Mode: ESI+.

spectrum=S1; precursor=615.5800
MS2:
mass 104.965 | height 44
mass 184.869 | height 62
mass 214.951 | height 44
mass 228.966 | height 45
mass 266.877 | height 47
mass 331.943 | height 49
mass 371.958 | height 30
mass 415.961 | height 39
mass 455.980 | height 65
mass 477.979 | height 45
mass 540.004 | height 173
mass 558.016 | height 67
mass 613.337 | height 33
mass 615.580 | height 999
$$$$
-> Likely inorganic or metal-containing ion. RT = 6.5 min

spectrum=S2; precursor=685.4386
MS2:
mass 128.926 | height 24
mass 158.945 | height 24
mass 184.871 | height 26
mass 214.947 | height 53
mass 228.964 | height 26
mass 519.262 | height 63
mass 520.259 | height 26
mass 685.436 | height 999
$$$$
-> Best ion formula, uncertain: C42H63NaO4P+. This ion alone may not settle the call. RT = 6.5 min

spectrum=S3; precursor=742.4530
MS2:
mass 70.032 | height 177
mass 86.065 | height 280
mass 120.054 | height 264
mass 127.061 | height 197 | label C4H7N4O+
mass 155.059 | height 490
mass 183.130 | height 962
mass 211.127 | height 999
mass 217.117 | height 215
mass 229.139 | height 419
mass 231.153 | height 354
mass 245.114 | height 225
mass 284.127 | height 256 | label C17H18NO3+
mass 302.138 | height 242
mass 324.218 | height 391
mass 329.164 | height 238 | label C22H21N2O+
mass 399.197 | height 272
mass 441.301 | height 746
mass 442.305 | height 174
mass 484.287 | height 214 | label C21H38N7O6+
mass 512.283 | height 223 | label C22H38N7O7+
mass 625.370 | height 197 | label C33H49N6O6+
mass 742.447 | height 226 | label C38H60N7O8+ (precursor)
$$$$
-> Best ion formula, uncertain: C38H60N7O8+. This spectrum alone may not be enough to confirm it. RT = 3.6 min.
Ranked candidates for C38H59N7O8 [M+H]+: 11% CCC(C)C(NC(=O)C(NC(=O)C1CCCN1C(=O)C(Cc1ccccc1)NC(=O)C1CCCN1C(=O)CN)C(C)CC)C(=O)NC(C(=O)O)C(C)C | 6% CCC(C)C(NC(=O)C1CCCN1C(=O)C(Cc1ccccc1)NC(=O)C1CCCN1C(=O)CN)C(=O)NC(CC(C)C)C(=O)NC(C(=O)O)C(C)C | 83% not listed

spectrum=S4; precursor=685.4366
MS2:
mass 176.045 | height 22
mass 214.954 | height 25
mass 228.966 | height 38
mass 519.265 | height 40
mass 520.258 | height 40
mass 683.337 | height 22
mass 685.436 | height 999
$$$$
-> Ion formula C42H63NaO4P+; adduct and structure open. This ion alone may not settle the call. RT = 6.5 min

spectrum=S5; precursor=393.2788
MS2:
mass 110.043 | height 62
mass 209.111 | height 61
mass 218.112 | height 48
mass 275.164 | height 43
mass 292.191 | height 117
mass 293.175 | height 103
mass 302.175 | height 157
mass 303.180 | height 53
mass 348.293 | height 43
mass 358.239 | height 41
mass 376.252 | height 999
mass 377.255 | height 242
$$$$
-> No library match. Ranked ion formulas (unconfirmed): C19H41N2O4S+ (33% of fragment height). Precursor loses NH3 to 376.252. RT = 4.4 min

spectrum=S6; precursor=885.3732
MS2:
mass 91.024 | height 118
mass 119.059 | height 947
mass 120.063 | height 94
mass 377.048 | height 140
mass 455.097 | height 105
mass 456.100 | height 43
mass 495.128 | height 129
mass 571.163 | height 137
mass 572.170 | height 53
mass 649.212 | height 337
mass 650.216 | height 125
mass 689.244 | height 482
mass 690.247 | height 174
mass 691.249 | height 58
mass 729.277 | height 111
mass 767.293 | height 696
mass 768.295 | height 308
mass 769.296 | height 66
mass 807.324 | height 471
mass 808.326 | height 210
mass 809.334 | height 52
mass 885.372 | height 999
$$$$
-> Best ion formula, uncertain: C42H61O20+. This ion alone may not settle the call. RT = 6.6 min

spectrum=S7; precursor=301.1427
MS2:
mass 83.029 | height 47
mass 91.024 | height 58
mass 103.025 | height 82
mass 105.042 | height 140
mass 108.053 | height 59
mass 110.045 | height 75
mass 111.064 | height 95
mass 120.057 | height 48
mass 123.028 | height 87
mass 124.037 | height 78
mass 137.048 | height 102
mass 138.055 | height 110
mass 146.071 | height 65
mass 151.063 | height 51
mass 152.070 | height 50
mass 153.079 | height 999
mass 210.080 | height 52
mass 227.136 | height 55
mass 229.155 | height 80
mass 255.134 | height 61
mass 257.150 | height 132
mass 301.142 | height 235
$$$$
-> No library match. No formula scored well. Small ions: 146.071 C8H8N3+, 138.055 C7H8NO2+. RT = 3.9 min

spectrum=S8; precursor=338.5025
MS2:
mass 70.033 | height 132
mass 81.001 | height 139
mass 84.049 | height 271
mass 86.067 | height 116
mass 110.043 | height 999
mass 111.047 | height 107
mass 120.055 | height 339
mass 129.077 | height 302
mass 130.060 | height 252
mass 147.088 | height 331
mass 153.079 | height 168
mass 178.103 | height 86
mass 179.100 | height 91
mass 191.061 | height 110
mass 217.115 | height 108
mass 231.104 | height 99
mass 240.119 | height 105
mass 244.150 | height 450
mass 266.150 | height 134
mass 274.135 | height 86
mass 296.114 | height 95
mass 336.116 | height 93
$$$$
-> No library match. No formula scored well. RT = 3.8 min

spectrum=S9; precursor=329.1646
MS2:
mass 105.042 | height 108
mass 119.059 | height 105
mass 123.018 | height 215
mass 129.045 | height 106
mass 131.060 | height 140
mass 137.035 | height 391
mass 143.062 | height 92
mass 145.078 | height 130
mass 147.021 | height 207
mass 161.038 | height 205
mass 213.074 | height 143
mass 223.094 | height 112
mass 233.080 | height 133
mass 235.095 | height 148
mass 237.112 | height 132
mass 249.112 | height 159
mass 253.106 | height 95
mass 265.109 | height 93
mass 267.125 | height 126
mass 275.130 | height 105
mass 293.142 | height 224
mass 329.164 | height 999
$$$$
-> Probably not a sample metabolite as such: calcium adduct ion, CaC16H28NO2Na+. RT = 3.6 min

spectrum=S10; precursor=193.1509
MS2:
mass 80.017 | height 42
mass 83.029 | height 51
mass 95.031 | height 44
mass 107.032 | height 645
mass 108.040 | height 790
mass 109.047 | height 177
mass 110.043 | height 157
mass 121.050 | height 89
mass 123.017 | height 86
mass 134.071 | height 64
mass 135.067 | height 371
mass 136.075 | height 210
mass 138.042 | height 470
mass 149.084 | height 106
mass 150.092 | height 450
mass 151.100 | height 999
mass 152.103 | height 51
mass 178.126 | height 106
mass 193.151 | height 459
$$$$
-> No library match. No formula scored well. RT = 4.7 min

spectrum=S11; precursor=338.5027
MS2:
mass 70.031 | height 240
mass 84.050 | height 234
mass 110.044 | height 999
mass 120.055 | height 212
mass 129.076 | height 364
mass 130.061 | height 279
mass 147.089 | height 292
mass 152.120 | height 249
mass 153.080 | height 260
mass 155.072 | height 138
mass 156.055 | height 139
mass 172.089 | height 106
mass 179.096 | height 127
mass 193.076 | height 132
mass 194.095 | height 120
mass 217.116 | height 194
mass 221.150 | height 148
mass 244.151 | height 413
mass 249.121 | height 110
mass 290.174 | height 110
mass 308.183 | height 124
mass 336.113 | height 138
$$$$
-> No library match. No formula scored well. RT = 3.8 min

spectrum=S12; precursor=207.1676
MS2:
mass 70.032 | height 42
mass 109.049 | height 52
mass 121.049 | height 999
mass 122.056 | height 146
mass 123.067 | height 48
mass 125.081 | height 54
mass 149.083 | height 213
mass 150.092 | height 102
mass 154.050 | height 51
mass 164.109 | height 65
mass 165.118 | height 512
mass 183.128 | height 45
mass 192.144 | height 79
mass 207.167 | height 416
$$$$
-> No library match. No formula scored well. RT = 4.9 min

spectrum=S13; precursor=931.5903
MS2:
mass 86.066 | height 10
mass 182.098 | height 7
mass 201.113 | height 8 | label C10H17O4+
mass 211.127 | height 12
mass 302.139 | height 10 | label C17H20NO4+
mass 320.151 | height 16 | label C20H20N2O2+•
mass 377.162 | height 9 | label C23H23NO4+•
mass 438.290 | height 15
mass 477.294 | height 8 | label C26H41N2O6+
mass 495.317 | height 12 | label C24H47O10+
mass 576.391 | height 9 | label C33H54NO7+
mass 666.428 | height 13
mass 772.491 | height 19 | label C48H68O8+•
mass 800.493 | height 10 | label C45H70NO11+
mass 818.431 | height 8
mass 818.505 | height 65 | label C45H72NO12+
mass 819.515 | height 21 | label C48H71N2O9+
mass 887.563 | height 10 | label C49H79N2O12+ loss of C2H4O
mass 927.559 | height 7
mass 928.545 | height 9
mass 929.570 | height 14
mass 931.587 | height 999 | label C51H83N2O13+ (precursor)
$$$$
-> Best ion formula, uncertain: C51H83N2O13+. RT = 4.6 min.
Ranked candidates for C51H79NO13 [M+NH4]+: 30% Rapamycin, COC1CC2CCC(C)C(O)(O2)C(=O)C(=O)N2CCCCC2C(=O)OC(C(C)CC2CCC(O)C(OC)C2)CC(=O)C(C)C=C(C)C(O)C(OC)C(=O)C(C)CC(C)C=CC=CC=C1C | 70% not listed

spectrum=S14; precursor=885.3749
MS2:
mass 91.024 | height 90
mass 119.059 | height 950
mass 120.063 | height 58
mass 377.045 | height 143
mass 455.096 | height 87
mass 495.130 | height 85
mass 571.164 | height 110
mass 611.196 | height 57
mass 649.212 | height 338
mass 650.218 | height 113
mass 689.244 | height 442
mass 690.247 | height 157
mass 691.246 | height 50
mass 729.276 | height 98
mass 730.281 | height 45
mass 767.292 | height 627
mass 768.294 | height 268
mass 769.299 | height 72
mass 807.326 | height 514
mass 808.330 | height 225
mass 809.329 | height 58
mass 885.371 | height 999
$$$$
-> Best ion formula, uncertain: C42H61O20+. This ion alone may not settle the call. RT = 6.6 min

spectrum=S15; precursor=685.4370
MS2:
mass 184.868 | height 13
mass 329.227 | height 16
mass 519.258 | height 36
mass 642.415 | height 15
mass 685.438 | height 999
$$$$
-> Best ion formula, uncertain: C42H63NaO4P+. This ion alone may not settle the call. RT = 6.6 min

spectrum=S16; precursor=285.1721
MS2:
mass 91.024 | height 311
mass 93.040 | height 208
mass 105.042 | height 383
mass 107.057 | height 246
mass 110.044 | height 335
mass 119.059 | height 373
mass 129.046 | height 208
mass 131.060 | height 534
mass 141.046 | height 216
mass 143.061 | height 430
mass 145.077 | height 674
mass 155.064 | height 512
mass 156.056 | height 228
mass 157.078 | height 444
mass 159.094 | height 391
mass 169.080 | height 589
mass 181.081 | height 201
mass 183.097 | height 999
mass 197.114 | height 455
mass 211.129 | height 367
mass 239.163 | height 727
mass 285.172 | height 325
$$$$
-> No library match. No formula scored well. Small ions: 131.060 C8H7N2+. RT = 3.2 min

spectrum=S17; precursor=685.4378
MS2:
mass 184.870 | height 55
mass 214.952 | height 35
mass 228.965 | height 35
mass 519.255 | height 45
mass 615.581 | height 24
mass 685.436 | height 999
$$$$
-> Ion formula C42H63NaO4P+; adduct and structure open. This ion alone may not settle the call. RT = 6.5 min

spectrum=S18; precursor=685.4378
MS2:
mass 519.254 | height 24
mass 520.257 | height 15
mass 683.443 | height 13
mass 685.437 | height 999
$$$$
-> Best ion formula, uncertain: C42H63NaO4P+. This ion alone may not settle the call. RT = 6.6 min

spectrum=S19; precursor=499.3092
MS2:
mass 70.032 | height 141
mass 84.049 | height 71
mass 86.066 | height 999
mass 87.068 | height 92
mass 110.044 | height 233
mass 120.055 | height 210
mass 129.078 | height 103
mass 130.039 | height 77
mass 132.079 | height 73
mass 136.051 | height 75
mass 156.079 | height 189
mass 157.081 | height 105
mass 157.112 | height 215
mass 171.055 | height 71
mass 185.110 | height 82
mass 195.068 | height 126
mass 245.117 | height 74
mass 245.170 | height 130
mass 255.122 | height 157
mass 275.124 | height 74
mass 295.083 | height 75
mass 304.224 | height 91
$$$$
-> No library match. No formula scored well. Small ions: 130.039 C7H4N3+. RT = 4.0 min

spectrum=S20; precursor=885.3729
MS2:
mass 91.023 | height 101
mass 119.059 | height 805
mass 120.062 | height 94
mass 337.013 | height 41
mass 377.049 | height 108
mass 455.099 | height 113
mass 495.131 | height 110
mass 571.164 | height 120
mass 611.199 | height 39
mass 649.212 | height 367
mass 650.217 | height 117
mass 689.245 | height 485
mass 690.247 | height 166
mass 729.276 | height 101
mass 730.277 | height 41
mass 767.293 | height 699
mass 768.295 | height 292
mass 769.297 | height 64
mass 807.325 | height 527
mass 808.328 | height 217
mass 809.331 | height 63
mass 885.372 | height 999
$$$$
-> Best ion formula, uncertain: C42H61O20+. This ion alone may not settle the call. RT = 6.6 min

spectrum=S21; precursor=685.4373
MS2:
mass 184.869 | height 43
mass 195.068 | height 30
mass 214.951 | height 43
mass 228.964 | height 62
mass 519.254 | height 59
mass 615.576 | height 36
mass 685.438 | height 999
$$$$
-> Ion formula C42H63NaO4P+; adduct and structure open. This ion alone may not settle the call. RT = 6.4 min

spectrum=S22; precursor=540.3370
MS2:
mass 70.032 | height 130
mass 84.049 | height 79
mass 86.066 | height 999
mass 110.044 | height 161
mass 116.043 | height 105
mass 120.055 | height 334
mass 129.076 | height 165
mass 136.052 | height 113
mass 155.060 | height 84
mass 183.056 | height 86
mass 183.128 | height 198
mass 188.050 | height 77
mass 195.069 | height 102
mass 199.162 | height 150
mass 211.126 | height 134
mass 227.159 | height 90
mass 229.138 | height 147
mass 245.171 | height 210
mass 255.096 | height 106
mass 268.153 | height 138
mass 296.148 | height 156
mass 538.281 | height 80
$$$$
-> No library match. No formula scored well. RT = 3.7 min

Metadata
Source: Paenibacillus
Mass spectrometer: impact HD
Treatment: coffee extract
Medium: Nutrient Broth
Material: bacterial culture extract
Time: 48 h
Title: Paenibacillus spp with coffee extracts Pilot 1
